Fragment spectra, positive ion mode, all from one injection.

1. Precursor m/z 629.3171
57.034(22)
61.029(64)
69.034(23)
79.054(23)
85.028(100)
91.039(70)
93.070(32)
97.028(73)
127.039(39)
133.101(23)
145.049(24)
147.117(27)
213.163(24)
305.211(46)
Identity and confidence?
Neutral losses: C12H20O10 to 305.211. Assigned ions: 97.028 C5H5O2+, 91.039 C3H7O3+, 85.028 C4H5O2+, 61.029 C2H5O2+. Ion formula probably C31H49O13+. Eluted at 4.9 min.

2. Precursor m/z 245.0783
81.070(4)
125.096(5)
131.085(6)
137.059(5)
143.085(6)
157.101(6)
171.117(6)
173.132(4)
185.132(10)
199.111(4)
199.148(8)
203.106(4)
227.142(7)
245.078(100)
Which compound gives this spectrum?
Ion formula probably C12H14NaO4+. Estimated probability 0.85. Eluted at 5.0 min.

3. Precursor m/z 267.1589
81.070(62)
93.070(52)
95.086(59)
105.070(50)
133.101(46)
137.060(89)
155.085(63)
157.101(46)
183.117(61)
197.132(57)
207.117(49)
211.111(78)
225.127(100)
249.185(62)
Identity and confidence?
Ion C15H23O4+, likely [M+H]+ of C15H22O4; structure open. Estimated probability 0.82. Eluted at 5.1 min.

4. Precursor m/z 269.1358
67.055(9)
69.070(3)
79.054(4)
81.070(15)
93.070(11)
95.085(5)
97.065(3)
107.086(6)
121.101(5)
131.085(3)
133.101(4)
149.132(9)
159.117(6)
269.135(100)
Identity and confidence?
Ion formula probably C12H22NaO5+. This spectrum alone may not be enough to confirm it. Estimated probability 0.55. Eluted at 5.2 min.

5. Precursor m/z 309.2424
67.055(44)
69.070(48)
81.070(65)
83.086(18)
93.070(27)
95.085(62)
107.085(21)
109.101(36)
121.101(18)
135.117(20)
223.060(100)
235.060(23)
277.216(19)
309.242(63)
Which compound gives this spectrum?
Neutral losses: CH4O to 277.216. Ion formula C19H33O3+; adduct and structure open. Estimated probability 1.00. Eluted at 5.1 min.

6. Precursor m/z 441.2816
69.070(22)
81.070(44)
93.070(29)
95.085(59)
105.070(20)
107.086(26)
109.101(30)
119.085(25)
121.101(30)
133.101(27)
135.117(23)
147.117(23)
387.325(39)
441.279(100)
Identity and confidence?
Small ions: 109.101 C8H13+, 107.086 C8H11+, 95.085 C7H11+, 93.070 C7H9+, 81.070 C6H9+. Eluted at 5.2 min.

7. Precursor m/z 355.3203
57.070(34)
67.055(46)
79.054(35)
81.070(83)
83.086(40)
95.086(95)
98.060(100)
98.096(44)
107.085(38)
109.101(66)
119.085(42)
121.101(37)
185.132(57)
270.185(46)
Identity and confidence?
Ion formula probably C22H43O3+. Estimated probability 0.51. Eluted at 5.1 min.

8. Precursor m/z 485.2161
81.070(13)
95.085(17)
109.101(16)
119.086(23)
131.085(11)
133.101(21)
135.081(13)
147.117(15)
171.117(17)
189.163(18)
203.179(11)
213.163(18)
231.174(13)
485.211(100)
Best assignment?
Small ions: 171.117 C13H15+, 147.117 C11H15+, 119.086 C9H11+, 109.101 C8H13+, 95.085 C7H11+. Candidate ion formulas, none certain: C27H33O8+ (92% of fragment height). Eluted at 4.9 min.

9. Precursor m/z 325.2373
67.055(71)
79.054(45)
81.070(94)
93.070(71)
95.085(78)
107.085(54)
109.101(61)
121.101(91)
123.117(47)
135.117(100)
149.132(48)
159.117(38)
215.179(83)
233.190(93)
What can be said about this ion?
Likely the lipid MG 16:3 (C19H32O4, [M+H]+). Estimated probability 0.87. Eluted at 4.8 min.

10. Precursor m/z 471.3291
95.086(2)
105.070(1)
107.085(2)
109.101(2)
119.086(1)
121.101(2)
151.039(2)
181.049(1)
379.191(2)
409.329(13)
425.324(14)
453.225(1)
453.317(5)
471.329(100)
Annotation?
Neutral losses: CH2O2 to 425.324. Ion formula probably C24H48NaO7+. Estimated probability 0.53. Eluted at 4.9 min.

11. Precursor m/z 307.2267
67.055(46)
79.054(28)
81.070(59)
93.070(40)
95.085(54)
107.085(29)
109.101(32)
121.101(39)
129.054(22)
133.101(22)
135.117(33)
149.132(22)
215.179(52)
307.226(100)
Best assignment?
A weak lead: MG 16:3, C19H32O4, [M+H-H2O]+. Estimated probability 0.57. Eluted at 4.8 min.

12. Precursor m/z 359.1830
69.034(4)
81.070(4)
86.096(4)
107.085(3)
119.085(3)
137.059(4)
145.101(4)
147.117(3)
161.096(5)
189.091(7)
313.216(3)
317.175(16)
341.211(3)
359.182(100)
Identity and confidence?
Small ions: 145.101 C11H13+, 119.085 C9H11+, 86.096 C5H12N+, 81.070 C6H9+, 69.034 C4H5O+. Possible markers: 86.096 (leucine or isoleucine immonium). Eluted at 4.9 min.

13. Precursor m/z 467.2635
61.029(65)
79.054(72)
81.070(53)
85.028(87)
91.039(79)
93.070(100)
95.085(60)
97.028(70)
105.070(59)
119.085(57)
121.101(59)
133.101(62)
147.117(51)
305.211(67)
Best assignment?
Neutral losses: C6H10O5 to 305.211. Likely the lipid MGMG 16:4 (C25H40O9, [M+H-H2O]+). Estimated probability 0.78. Eluted at 4.9 min.

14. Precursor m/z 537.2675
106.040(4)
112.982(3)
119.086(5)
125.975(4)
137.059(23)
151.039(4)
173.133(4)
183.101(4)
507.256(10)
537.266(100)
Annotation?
Neutral losses: CH2O to 507.256. Ion C26H42NaO10+, likely [M+Na]+ of C26H42O10; structure open. Another ion of the same compound would help confirm this. Estimated probability 0.80. Eluted at 4.8 min.

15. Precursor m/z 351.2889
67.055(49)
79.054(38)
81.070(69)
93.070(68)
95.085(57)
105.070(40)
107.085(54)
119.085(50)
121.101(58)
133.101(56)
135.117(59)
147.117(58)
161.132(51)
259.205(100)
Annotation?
Ion formula C22H39O3+; adduct and structure open. This scan alone may not settle the call. Estimated probability 0.95. Eluted at 5.0 min.

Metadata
Source given for the study: environmental samples
Mass spectrometer: Q Exactive
Method: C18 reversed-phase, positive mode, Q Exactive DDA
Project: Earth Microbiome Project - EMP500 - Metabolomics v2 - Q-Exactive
